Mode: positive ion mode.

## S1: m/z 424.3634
133.086 | 55;
151.096 | 5 C6H15O4+;
177.112 | 14;
195.122 | 7 C8H19O5+;
239.149 | 100 C10H23O6+
ID: Likely Laureth-5, CCCCCCCCCCCCOCCOCCOCCOCCOCCO or a close isomer (C22H46O6, [M+NH4]+). Estimated probability 0.79. Eluted at 10.5 min.
Candidates for C22H46O6 [M+NH4]+, with the chance of each: Laureth-5, CCCCCCCCCCCCOCCOCCOCCOCCOCCO, p=0.44 | CCCCCCCCCCC(C)OCCOCCOCCOCCOCCO, p=0.17 | CCCCCCCCCC(CC)OCCOCCOCCOCCOCCO, p=0.04 | CCCCCCCC(CCCC)OCCOCCOCCOCCOCCO, p=0.03 | not listed, p=0.32

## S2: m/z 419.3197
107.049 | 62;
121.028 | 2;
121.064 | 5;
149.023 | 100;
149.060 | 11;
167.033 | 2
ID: By mass alone: 121.064 C8H9O+, 107.049 C7H7O+. Formula candidates: C23H47O4S+ 0.34. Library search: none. Eluted at 13.5 min.

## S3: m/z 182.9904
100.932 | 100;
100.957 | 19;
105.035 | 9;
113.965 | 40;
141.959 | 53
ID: Reads as inorganic or metal-containing ion. Estimated probability 0.65. Eluted at 0.8 min.

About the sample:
MS platform: Shimadzu 9030 QTOF mass spectrometer
Run details: medium: minimal medium agar with 1% glycerol, 0.5% mannitol, 25 mM TES; time: 5 days; run type: medium control
Dataset: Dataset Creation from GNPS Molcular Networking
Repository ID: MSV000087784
